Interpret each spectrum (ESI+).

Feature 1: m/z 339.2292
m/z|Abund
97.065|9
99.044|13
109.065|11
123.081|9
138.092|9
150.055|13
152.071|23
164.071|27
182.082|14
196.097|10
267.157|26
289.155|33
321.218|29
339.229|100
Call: By mass alone: 152.071 C8H10NO2+, 138.092 C8H12NO+, 123.081 C8H11O+, 109.065 C7H9O+, 99.044 C5H7O2+, 97.065 C6H9O+. It comes off at 182 s.

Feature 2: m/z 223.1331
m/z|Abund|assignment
93.070|53|C7H9+
95.049|48|C6H7O+
99.044|70|C5H7O2+
107.086|48|C8H11+
109.065|61|C7H9O+
113.964|91|
123.081|62|C8H11O+
135.081|64|C9H11O+ loss of C4H8O2
141.959|100|
154.123|99|
165.091|53|C10H13O2+ loss of C3H6O
205.123|51|C13H17O2+ loss of H2O
207.139|60|
223.133|60|C13H19O3+ (precursor)
Call: The ion is C13H19O3+. It comes off at 187 s.
Possible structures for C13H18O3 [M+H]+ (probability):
- Annuionone B, CC(=O)C=CC1C2(C)COC1(C)CC(=O)C2: 11%
- (5-acetyl-4-methyl-2-bicyclo[2.2.2]oct-2-enyl) acetate, CC(=O)OC1=CC2(C)CCC1CC2C(C)=O: 7%
- other: 82%

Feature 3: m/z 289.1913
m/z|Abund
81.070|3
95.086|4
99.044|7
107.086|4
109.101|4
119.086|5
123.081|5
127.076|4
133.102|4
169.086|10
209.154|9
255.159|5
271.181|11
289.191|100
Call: Losses from the precursor: H2O to 271.181. By mass alone: 133.102 C10H13+, 127.076 C7H11O2+, 123.081 C8H11O+, 119.086 C9H11+, 109.101 C8H13+, 107.086 C8H11+, 99.044 C5H7O2+, 95.086 C7H11+, 81.070 C6H9+. It comes off at 193 s.

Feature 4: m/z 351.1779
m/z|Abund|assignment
81.070|9|C6H9+
95.085|8|C7H11+
99.044|9|C5H7O2+
109.065|22|C7H9O+
109.101|8|C8H13+
125.096|9|C8H13O+
127.076|10|C7H11O2+
166.086|12|
235.094|100|C11H16NaO4+
236.098|14|
277.105|11|C13H18NaO5+ loss of C4H10O
293.136|19|C14H22NaO5+ loss of C3H6O
332.222|12|
351.179|82|C17H28NaO6+ (precursor)
Call: Likely formula C17H28O6 ([M+Na]+, ion C17H28NaO6+). This scan alone may not settle the call. It comes off at 196 s.

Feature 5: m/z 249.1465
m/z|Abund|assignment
81.070|7|C6H9+
85.065|7|C5H9O+
93.070|7|C7H9+
99.044|10|C5H7O2+
105.070|7|C8H9+
107.086|9|C8H11+
109.065|7|C7H9O+
119.086|8|C9H11+
123.081|10|C8H11O+
131.086|7|C10H11+
133.102|7|C10H13+
145.101|9|C11H13+
175.112|8|C12H15O+ loss of CH7NaO2
249.146|100|C13H22NaO3+ (precursor)
Call: Likely formula C13H22O3 ([M+Na]+, ion C13H22NaO3+). Another ion of the same compound would help confirm this. It comes off at 199 s.

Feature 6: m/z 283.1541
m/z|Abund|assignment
81.070|30|C6H9+
89.060|25|C4H9O2+
93.070|44|C7H9+
95.086|32|C7H11+
99.044|90|C5H7O2+
107.049|34|C7H7O+
107.086|28|C8H11+
109.065|30|C7H9O+
121.101|25|C9H13+
123.081|31|C8H11O+
183.102|32|C10H15O3+
205.123|27|C13H17O2+ loss of C2H6O3
247.133|48|C15H19O3+ loss of 2 H2O
265.144|100|C15H21O4+ loss of H2O
Call: The ion is C15H23O5+. This scan alone may not settle the call. It comes off at 202 s.

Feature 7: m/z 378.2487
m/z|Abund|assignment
55.055|8|C4H7+
59.050|100|C3H7O+
81.070|4|C6H9+
83.049|6|C5H7O+
93.070|6|C7H9+
95.086|5|C7H11+
99.044|5|C5H7O2+
101.060|7|C5H9O2+
107.086|6|C8H11+
109.065|5|C7H9O+
111.081|4|C7H11O+
123.081|5|C8H11O+
125.096|11|C8H13O+
143.107|5|C8H15O2+
Call: Likely formula C18H32O7 ([M+NH4]+, ion C18H36NO7+). It comes off at 207 s.

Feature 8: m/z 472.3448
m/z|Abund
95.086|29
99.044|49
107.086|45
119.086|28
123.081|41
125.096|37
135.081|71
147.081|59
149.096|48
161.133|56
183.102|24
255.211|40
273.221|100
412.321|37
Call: By mass alone: 161.133 C12H17+, 149.096 C10H13O+, 135.081 C9H11O+, 125.096 C8H13O+, 123.081 C8H11O+, 119.086 C9H11+, 107.086 C8H11+, 99.044 C5H7O2+, 95.086 C7H11+. It comes off at 218 s.

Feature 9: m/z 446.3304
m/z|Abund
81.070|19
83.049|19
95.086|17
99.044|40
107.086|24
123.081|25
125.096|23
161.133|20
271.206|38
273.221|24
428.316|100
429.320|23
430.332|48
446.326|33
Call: By mass alone: 161.133 C12H17+, 125.096 C8H13O+, 123.081 C8H11O+, 107.086 C8H11+, 99.044 C5H7O2+, 95.086 C7H11+, 83.049 C5H7O+, 81.070 C6H9+. It comes off at 218 s.

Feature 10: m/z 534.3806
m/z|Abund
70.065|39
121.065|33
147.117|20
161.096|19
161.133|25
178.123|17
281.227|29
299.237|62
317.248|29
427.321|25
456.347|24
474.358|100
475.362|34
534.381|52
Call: Formula candidates: C31H52NO6+ 0.87. Under C31H52NO6+: main product ions: 474.358 C29H48NO4+, 456.347 C29H46NO3+, 427.321 C28H43O3+, 317.248 C21H33O2+, 299.237 C21H31O+, 281.227 C21H29+, 178.123 C11H16NO+, 161.133 C12H17+, 161.096 C11H13O+, 147.117 C11H15+, 121.065 C8H9O+, 70.065 C4H8N+. It comes off at 227 s.

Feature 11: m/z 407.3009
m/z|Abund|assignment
67.055|27|C5H7+
69.070|15|C5H9+
81.070|49|C6H9+
95.086|53|C7H11+
97.101|19|C7H13+
107.086|21|C8H11+
109.101|28|C8H13+
121.101|16|C9H13+
123.117|21|C9H15+
125.096|31|C8H13O+
135.117|18|C10H15+
261.221|17|C18H29O+
279.232|100|C18H31O2+
280.235|17|
Call: Likely formula C21H42O7 ([M+H]+, ion C21H43O7+). It comes off at 232 s.

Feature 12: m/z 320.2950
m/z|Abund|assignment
80.050|21|C5H6N+
93.070|4|C7H9+
95.086|7|C7H11+
97.101|4|C7H13+
109.101|4|C8H13+
122.097|8|C8H12N+
125.096|5|C8H13O+
139.112|6|C9H15O+
141.091|5|
159.102|5|
165.091|4|
189.113|7|
304.191|13|
320.295|100|C21H38NO+ (precursor)
Call: Ion formula probably C21H38NO+. It comes off at 259 s.

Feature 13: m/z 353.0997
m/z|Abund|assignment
57.070|15|C4H9+
81.070|18|C6H9+
89.060|27|C4H9O2+
93.070|27|C7H9+
107.086|29|C8H11+
123.081|17|C8H11O+
125.096|26|C8H13O+
133.102|16|C10H13+
137.097|14|C9H13O+
150.128|23|
167.107|33|C10H15O2+
245.190|21|
336.254|18|
353.100|100|C18H18NaO6+ (precursor)
Call: Ion formula probably C18H18NaO6+. It comes off at 261 s.

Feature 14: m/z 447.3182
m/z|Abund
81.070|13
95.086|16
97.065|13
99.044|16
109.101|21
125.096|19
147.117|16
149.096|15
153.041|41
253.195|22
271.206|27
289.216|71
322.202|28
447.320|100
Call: By mass alone: 149.096 C10H13O+, 147.117 C11H15+, 125.096 C8H13O+, 109.101 C8H13+, 99.044 C5H7O2+, 97.065 C6H9O+, 95.086 C7H11+, 81.070 C6H9+. It comes off at 270 s.

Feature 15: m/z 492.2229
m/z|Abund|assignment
59.050|38|C3H7O+
69.070|6|C5H9+
81.070|7|C6H9+
89.060|20|C4H9O2+
95.086|7|C7H11+
105.034|29|C7H5O+
117.092|11|C6H13O2+
149.024|50|C8H5O3+
149.060|80|C9H9O2+
150.063|8|
163.075|100|C10H11O2+
164.079|10|
165.091|50|C10H13O2+
193.086|20|C11H13O3+
Call: Ion formula probably C25H34NO9+. It comes off at 283 s.
Possible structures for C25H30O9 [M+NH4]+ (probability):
- O=C(OCCOCCOCCOCCOCCOC(=O)c1ccccc1)C(=O)c1ccccc1: 19%
- other: 81%

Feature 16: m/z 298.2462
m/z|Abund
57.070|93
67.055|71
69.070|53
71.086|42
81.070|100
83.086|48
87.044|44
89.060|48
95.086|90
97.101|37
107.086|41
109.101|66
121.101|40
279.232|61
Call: The ion is C18H33O3+. The selected precursor is its M+1 isotope peak. It comes off at 291 s.

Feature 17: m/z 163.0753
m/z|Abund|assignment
55.055|17|C4H7+
57.070|48|
62.982|5|
72.937|5|
83.061|5|
83.086|6|
89.060|37|
100.024|8|
101.096|6|
105.034|100|C7H5O+ loss of C3H6O
107.070|8|
113.964|18|
140.030|6|
163.075|28|C10H11O2+ (precursor)
Call: Likely formula C10H10O2 ([M+H]+, ion C10H11O2+). This scan alone may not settle the call. It comes off at 295 s.
Possible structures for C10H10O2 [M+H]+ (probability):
- Benzoylacetone, CC(=O)CC(=O)c1ccccc1: 31%
- Allyl benzoate, C=CCOC(=O)c1ccccc1: 20%
- 3-methyl-1a,7a-dihydro-1H-cyclopropa[b][1,4]benzodioxine, Cc1cccc2c1OC1CC1O2: 10%
- other: 39%

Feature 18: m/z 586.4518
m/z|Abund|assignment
57.070|28|C4H9+
71.086|20|C5H11+
73.065|8|C4H9O+
85.101|23|C6H13+
87.044|8|C4H7O2+
89.060|100|C4H9O2+
89.119|6|
105.070|25|C8H9+
117.091|6|C6H13O2+
131.071|7|C6H11O3+
133.086|54|C6H13O3+
177.112|11|C8H17O4+
379.353|6|
397.932|6|
Call: Tentatively CCCCCCCCCCCOCCOCCOCCOCCOCCOCCOCCOCCOCCO or a related isomer (C29H60O10, [M+NH4]+). Likely class: Organooxygen compounds. It comes off at 328 s.
Possible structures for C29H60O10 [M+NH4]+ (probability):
- CCCCCCCCCCCOCCOCCOCCOCCOCCOCCOCCOCCOCCO: 51%
- other: 49%

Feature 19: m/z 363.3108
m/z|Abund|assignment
57.070|57|C4H9+
71.086|39|C5H11+
85.101|22|C6H13+
89.060|62|
90.977|100|
133.086|32|
151.097|6|C6H15O4+
158.964|46|
195.123|24|C8H19O5+
226.952|22|
241.216|23|
243.099|12|
294.315|12|
363.311|6|C20H43O5+ (precursor)
Call: Tentatively 3,6,9,12-Tetraoxatetracosan-1-ol, CCCCCCCCCCCCOCCOCCOCCOCCO or a related isomer (C20H42O5, [M+H]+). Likely class: Organooxygen compounds. It comes off at 349 s.
Possible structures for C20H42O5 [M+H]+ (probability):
- 3,6,9,12-Tetraoxatetracosan-1-ol, CCCCCCCCCCCCOCCOCCOCCOCCO: 58%
- 2-[2-[2-[2-(3-methylundecoxy)ethoxy]ethoxy]ethoxy]ethanol, CCCCCCCCC(C)CCOCCOCCOCCOCCO: 4%
- 2-[2-[2-[2-(5-methylundecoxy)ethoxy]ethoxy]ethoxy]ethanol, CCCCCCC(C)CCCCOCCOCCOCCOCCO: 3%
- other: 35%

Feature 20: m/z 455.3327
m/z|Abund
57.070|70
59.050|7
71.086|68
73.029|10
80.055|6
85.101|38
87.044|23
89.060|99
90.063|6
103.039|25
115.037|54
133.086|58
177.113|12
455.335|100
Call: By mass alone: 133.086 C6H13O3+, 103.039 C4H7O3+, 89.060 C4H9O2+, 87.044 C4H7O2+, 85.101 C6H13+, 73.029 C3H5O2+, 71.086 C5H11+, 59.050 C3H7O+, 57.070 C4H9+. It comes off at 357 s.

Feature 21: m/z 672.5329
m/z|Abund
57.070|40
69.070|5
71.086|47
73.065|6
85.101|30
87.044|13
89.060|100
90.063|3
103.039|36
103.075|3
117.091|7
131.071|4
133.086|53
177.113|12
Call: By mass alone: 133.086 C6H13O3+, 117.091 C6H13O2+, 103.039 C4H7O3+, 89.060 C4H9O2+, 87.044 C4H7O2+, 85.101 C6H13+, 73.065 C4H9O+, 71.086 C5H11+, 69.070 C5H9+, 57.070 C4H9+. It comes off at 367 s.

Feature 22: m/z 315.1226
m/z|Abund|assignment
57.070|2|
69.070|3|
81.070|6|C6H9+
83.086|7|C6H11+
95.086|3|
103.927|3|
105.034|21|C7H5O+ benzoyl
115.962|3|
123.117|3|
138.887|3|
147.117|3|
149.060|100|C9H9O2+ (*CCOC(=O)c1ccccc1)
150.000|3|
150.063|9|
Call: [M+H]+ of C18H18O5, probably Diethylene glycol dibenzoate, O=C(OCCOCCOC(=O)c1ccccc1)c1ccccc1. It comes off at 378 s.
Possible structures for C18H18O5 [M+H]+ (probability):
- Diethylene glycol dibenzoate, O=C(OCCOCCOC(=O)c1ccccc1)c1ccccc1: 82%
- other: 18%

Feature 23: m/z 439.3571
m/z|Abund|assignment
89.060|84|
90.977|100|
95.086|72|C7H11+
107.086|31|C8H11+
109.101|48|C8H13+
121.101|37|C9H13+
133.086|53|
149.133|50|C11H17+
158.964|44|
189.164|40|C14H21+
191.180|71|C14H23+
201.164|28|C15H21+
203.180|89|C15H23+
205.195|40|C15H25+
Call: The ion is C30H47O2+. Likely class: Prenol lipids. It comes off at 391 s.
Possible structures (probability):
- Oleanolic acid, CC1(C)CCC2(C(=O)O)CCC3(C)C(=CCC4C5(C)CCC(O)C(C)(C)C5CCC43C)C2C1 as [M+H-H2O]+: 15%
- CC1(C)CCC2(C(=O)O)CCC3(C)C(=CCC4C5(C)CC=CC(C)(C)C5CCC43C)C2C1 as [M+H]+: 8%
- Ursolic acid (Malol), CC1CC(C(=O)O)C2CCC3(C)C(=CCC4C5(C)CCC(O)C(C)(C)C5CCC43C)C2C1C as [M+H-H2O]+: 6%
- Betulinic Acid, C=C(C)C1CCC2(C(=O)O)CCC3(C)C(CCC4C5(C)CCC(O)C(C)(C)C5CCC43C)C12 as [M+H-H2O]+: 6%
- CC1CCC2(C(=O)O)CCC3(C)C(=CCC4C5(C)CC=CC(C)(C)C5CCC43C)C2C1C as [M+H]+: 4%
- other: 61%

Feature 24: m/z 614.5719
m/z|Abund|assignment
55.055|4|
57.070|9|C4H9+
67.055|3|
69.070|11|C5H9+
71.086|7|C5H11+
81.070|5|C6H9+
83.086|7|C6H11+
89.060|8|
91.888|5|
91.890|3|
97.101|4|C7H13+
109.101|5|C8H13+
309.279|100|C20H37O2+
310.283|22|
Call: Ion formula probably C37H76NO5+. It comes off at 428 s.

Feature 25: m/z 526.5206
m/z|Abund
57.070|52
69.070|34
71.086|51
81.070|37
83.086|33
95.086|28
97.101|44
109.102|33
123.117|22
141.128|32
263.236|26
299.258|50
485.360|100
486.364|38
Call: By mass alone: 141.128 C9H17O+, 123.117 C9H15+, 109.102 C8H13+, 97.101 C7H13+, 95.086 C7H11+, 83.086 C6H11+, 81.070 C6H9+, 71.086 C5H11+, 69.070 C5H9+, 57.070 C4H9+. It comes off at 429 s.

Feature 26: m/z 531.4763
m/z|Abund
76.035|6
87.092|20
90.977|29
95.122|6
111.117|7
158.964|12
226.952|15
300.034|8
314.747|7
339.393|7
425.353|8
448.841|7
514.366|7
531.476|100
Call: By mass alone: 111.117 C8H15+, 87.092 C4H11N2+. It comes off at 439 s.

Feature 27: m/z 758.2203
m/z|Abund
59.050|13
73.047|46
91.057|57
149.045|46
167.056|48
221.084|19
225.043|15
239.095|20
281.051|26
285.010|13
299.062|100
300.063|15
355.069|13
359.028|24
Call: By mass alone: 149.045 C5H9O5+, 59.050 C3H7O+. It comes off at 481 s.

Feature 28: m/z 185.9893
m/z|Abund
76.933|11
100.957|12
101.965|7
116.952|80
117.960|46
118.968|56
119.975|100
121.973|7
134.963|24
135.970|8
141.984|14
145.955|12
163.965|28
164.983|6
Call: Reads as inorganic or metal-containing ion. It comes off at 500 s.

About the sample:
Organism or sample type: Homo sapiens
Acquired on: Q Exactive
Study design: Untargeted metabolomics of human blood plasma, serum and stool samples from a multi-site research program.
Project: U19 BEAM-Wake Forest Metabolomic Samples
MassIVE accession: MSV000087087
